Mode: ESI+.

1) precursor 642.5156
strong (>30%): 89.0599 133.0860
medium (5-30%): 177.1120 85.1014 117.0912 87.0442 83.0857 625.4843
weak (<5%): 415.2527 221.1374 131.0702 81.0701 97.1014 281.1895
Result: [M+NH4]+ of C33H68O10; a weak lead is CCCCCCCCCCCCCCCOCCOCCOCCOCCOCCOCCOCCOCCOCCO or something close to it. Likely class: Organooxygen compounds. Confidence 0.51. RT = 11.5 min.
Peak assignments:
  83.0857 = C6H11+
  85.1014 = C6H13+
  87.0442 = C4H7O2+
  89.0599 = C4H9O2+
  117.0912 = C6H13O2+
  133.0860 = C6H13O3+
  177.1120 = C8H17O4+
Structure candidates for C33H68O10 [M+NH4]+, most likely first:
  0.51 CCCCCCCCCCCCCCCOCCOCCOCCOCCOCCOCCOCCOCCOCCO
  0.49 none of these

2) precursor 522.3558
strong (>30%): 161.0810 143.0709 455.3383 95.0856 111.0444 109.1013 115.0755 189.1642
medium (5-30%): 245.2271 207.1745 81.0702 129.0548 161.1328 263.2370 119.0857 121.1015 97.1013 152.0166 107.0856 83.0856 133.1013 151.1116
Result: Ion formula probably C28H53KNO5+. This ion alone may not settle the call. Confidence 0.53. RT = 11.5 min.
Peak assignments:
  81.0702 = C6H9+
  83.0856 = C6H11+
  95.0856 = C7H11+
  97.1013 = C7H13+
  107.0856 = C8H11+
  109.1013 = C8H13+
  111.0444 = C6H7O2+
  115.0755 = C6H11O2+
  119.0857 = C9H11+
  121.1015 = C9H13+
  129.0548 = C6H9O3+
  133.1013 = C10H13+
  143.0709 = C7H11O3+
  151.1116 = C10H15O+
  161.0810 = C7H13O4+
  161.1328 = C12H17+
  189.1642 = C14H21+
  207.1745 = C14H23O+
  245.2271 = C18H29+
  263.2370 = C18H31O+

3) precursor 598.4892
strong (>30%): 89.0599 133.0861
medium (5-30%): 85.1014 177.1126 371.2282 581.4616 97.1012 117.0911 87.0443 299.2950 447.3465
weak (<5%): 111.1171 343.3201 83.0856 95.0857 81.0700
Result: [M+NH4]+ of C31H64O9; a weak lead is CCCCCCCCCCCCCCCOCCOCCOCCOCCOCCOCCOCCOCCO or something close to it. Likely class: Organooxygen compounds. Confidence 0.68. RT = 11.6 min.
Peak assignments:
  85.1014 = C6H13+
  87.0443 = C4H7O2+
  97.1012 = C7H13+
  111.1171 = C8H15+
  117.0911 = C6H13O2+
  299.2950 = C19H39O2+
  371.2282 = C16H35O9+
  581.4616 = C31H65O9+ (NH3 lost)
Structure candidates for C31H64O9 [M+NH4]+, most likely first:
  0.68 CCCCCCCCCCCCCCCOCCOCCOCCOCCOCCOCCOCCOCCO
  0.32 none of these

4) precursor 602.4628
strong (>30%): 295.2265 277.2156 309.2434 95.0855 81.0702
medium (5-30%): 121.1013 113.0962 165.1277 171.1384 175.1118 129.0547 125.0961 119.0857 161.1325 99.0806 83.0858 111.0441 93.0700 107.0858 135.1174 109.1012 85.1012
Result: Ion formula probably C33H64NO8+. Confidence 0.75. RT = 11.6 min.
Peak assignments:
  81.0702 = C6H9+
  83.0858 = C6H11+
  85.1012 = C6H13+
  93.0700 = C7H9+
  95.0855 = C7H11+
  99.0806 = C6H11O+
  107.0858 = C8H11+
  109.1012 = C8H13+
  111.0441 = C6H7O2+
  113.0962 = C7H13O+
  119.0857 = C9H11+
  121.1013 = C9H13+
  125.0961 = C8H13O+
  129.0547 = C6H9O3+
  135.1174 = C10H15+
  161.1325 = C12H17+
  165.1277 = C11H17O+
  171.1384 = C10H19O2+
  175.1118 = C12H15O+
  277.2156 = C18H29O2+
  295.2265 = C18H31O3+
  309.2434 = C19H33O3+

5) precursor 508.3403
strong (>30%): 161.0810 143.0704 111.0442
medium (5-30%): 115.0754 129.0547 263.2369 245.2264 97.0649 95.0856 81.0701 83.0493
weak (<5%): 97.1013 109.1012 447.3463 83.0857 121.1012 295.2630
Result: Ranked ion formulas (unconfirmed): C25H51NO7P+ (score 0.68, explains 100%). Top candidate: [M+H]+ of C25H50NO7P. Assuming C25H51NO7P+: assigned ions: 263.2369 C18H31O+, 245.2264 C18H29+, 161.0810 C7H13O4+, 143.0704 C7H11O3+, 129.0547 C6H9O3+, 115.0754 C6H11O2+, 111.0442 C6H7O2+, 97.1013 C7H13+, 97.0649 C6H9O+, 95.0856 C7H11+, 83.0493 C5H7O+, 81.0701 C6H9+. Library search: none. RT = 11.6 min

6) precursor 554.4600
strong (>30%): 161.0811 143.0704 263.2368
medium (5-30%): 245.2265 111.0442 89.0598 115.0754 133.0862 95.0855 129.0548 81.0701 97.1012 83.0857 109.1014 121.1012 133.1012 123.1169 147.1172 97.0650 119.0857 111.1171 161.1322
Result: Low-mass fragments fit 161.1322 C12H17+, 161.0811 C7H13O4+, 147.1172 C11H15+, 143.0704 C7H11O3+, 133.1012 C10H13+, 133.0862 C6H13O3+, 129.0548 C6H9O3+, 123.1169 C9H15+, 121.1012 C9H13+, 119.0857 C9H11+, 115.0754 C6H11O2+, 111.1171 C8H15+, 111.0442 C6H7O2+, 109.1014 C8H13+, 97.1012 C7H13+, 97.0650 C6H9O+, 95.0855 C7H11+, 89.0598 C4H9O2+, 83.0857 C6H11+, 81.0701 C6H9+. No confident formula. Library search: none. RT = 11.6 min

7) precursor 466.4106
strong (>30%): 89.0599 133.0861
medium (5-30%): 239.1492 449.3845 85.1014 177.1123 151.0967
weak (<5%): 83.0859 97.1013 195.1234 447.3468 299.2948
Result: [M+NH4]+ of C25H52O6; a weak lead is CCCCCCCCCCCCCCCOCCOCCOCCOCCOCCO or something close to it. Likely class: Organooxygen compounds. Confidence 0.54. RT = 11.6 min.
Peak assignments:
  83.0859 = C6H11+
  85.1014 = C6H13+
  151.0967 = C6H15O4+
  239.1492 = C10H23O6+
  449.3845 = C25H53O6+ (NH3 lost)
Structure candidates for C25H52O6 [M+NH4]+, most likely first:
  0.54 CCCCCCCCCCCCCCCOCCOCCOCCOCCOCCO
  0.46 none of these

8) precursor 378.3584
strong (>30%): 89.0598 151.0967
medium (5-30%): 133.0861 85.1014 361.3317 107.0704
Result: [M+NH4]+ of C21H44O4; a weak lead is 2-[2-(2-pentadecoxyethoxy)ethoxy]ethanol, CCCCCCCCCCCCCCCOCCOCCOCCO or something close to it. Likely class: Organooxygen compounds. Confidence 0.66. RT = 11.6 min.
Peak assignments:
  85.1014 = C6H13+
  107.0704 = C4H11O3+
  151.0967 = C6H15O4+
  361.3317 = C21H45O4+ (NH3 lost)
Structure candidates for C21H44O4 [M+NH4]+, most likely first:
  0.66 2-[2-(2-pentadecoxyethoxy)ethoxy]ethanol, CCCCCCCCCCCCCCCOCCOCCOCCO
  0.34 none of these

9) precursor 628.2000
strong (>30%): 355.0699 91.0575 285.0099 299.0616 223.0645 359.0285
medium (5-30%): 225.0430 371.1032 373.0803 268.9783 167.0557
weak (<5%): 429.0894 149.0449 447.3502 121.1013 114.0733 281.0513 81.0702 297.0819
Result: Reads as siloxane background ion. Confidence 0.95. RT = 11.6 min

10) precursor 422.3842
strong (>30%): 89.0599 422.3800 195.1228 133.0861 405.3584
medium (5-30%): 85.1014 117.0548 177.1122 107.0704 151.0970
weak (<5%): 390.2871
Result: Neutral losses: NH3 to 405.3584. Low-mass fragments fit 151.0970 C6H15O4+, 133.0861 C6H13O3+, 117.0548 C5H9O3+, 107.0704 C4H11O3+, 89.0599 C4H9O2+, 85.1014 C6H13+. No confident formula. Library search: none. RT = 11.6 min

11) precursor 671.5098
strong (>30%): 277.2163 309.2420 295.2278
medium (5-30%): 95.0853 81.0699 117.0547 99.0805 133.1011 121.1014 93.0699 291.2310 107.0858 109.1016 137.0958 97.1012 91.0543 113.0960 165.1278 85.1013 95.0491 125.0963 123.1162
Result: Ranked ion formulas (unconfirmed): C38H71O9+ (score 0.85, explains 96%). Top candidate: [M+H]+ of C38H70O9. Assuming C38H71O9+: peaks explained: 309.2420 C19H33O3+, 295.2278 C18H31O3+, 277.2163 C18H29O2+, 165.1278 C11H17O+, 137.0958 C9H13O+, 133.1011 C10H13+, 125.0963 C8H13O+, 123.1162 C9H15+, 121.1014 C9H13+, 117.0547 C5H9O3+, 113.0960 C7H13O+, 109.1016 C8H13+, 107.0858 C8H11+, 99.0805 C6H11O+, 97.1012 C7H13+, 95.0853 C7H11+, 95.0491 C6H7O+, 93.0699 C7H9+, 91.0543 C7H7+, 85.1013 C6H13+, 81.0699 C6H9+. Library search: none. RT = 11.6 min

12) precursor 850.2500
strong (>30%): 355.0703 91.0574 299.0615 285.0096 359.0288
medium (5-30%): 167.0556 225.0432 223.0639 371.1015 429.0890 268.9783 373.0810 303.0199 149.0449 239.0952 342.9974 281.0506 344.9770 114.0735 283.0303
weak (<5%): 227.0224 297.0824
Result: Reads as siloxane background ion. Confidence 0.95. RT = 11.6 min

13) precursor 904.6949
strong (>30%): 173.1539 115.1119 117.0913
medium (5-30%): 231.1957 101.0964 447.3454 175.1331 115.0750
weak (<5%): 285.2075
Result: Ion formula probably C46H98NO15+. Likely class: Organooxygen compounds. Confidence 0.66. RT = 11.7 min.
Peak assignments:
  101.0964 = C6H13O+
  115.0750 = C6H11O2+
  115.1119 = C7H15O+
  117.0913 = C6H13O2+
  173.1539 = C10H21O2+
  175.1331 = C9H19O3+
  231.1957 = C13H27O3+
Structure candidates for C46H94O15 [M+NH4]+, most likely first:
  0.43 CCCCOCC(C)OCC(C)OCC(C)OCC(C)OCC(C)OCC(C)OCC(C)OCC(C)OCC(C)OCC(C)OCC(C)OCC(C)OCC(C)OCC(C)O
  0.09 CCCCOC(C)COC(C)COC(C)COC(C)COC(C)COC(C)COC(C)COC(C)COC(C)COC(C)COC(C)COC(C)COC(C)COC(C)CO
  0.48 none of these

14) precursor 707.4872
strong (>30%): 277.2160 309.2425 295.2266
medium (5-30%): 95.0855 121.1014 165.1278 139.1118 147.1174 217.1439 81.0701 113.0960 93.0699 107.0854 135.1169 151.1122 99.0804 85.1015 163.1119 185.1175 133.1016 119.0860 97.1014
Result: Ranked ion formulas (unconfirmed): C37H72O10P+ (score 0.65, explains 100%); C44H67O7+ (score 0.14, explains 100%). Top candidate: [M+H]+ of C37H71O10P. Assuming C37H72O10P+: main product ions: 309.2425 C19H33O3+, 295.2266 C18H31O3+, 277.2160 C18H29O2+, 217.1439 C11H21O4+, 185.1175 C10H17O3+, 165.1278 C11H17O+, 163.1119 C11H15O+, 151.1122 C10H15O+, 147.1174 C11H15+, 139.1118 C9H15O+, 135.1169 C10H15+, 133.1016 C10H13+, 121.1014 C9H13+, 119.0860 C9H11+, 113.0960 C7H13O+, 107.0854 C8H11+, 99.0804 C6H11O+, 97.1014 C7H13+, 95.0855 C7H11+, 93.0699 C7H9+, 85.1015 C6H13+, 81.0701 C6H9+. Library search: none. RT = 11.7 min

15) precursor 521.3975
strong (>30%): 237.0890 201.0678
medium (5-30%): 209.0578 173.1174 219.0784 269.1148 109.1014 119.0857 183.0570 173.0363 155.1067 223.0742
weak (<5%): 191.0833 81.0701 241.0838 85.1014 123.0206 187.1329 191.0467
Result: Low-mass fragments fit 173.1174 C9H17O3+, 155.1067 C9H15O2+, 119.0857 C9H11+, 109.1014 C8H13+. Ranked ion formulas (unconfirmed): C28H58O6P+ (score 0.48, explains 96%). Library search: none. RT = 11.7 min

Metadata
Source given for the study: environmental samples
Acquired on: Q Exactive
Preparation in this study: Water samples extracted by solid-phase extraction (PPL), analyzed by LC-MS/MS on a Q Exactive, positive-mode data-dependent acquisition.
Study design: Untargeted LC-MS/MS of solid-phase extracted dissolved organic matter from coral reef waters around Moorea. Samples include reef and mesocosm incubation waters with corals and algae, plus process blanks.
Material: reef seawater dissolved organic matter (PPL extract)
Setting: coral reef, Moorea
Extract: solid-phase extraction (PPL)
Project: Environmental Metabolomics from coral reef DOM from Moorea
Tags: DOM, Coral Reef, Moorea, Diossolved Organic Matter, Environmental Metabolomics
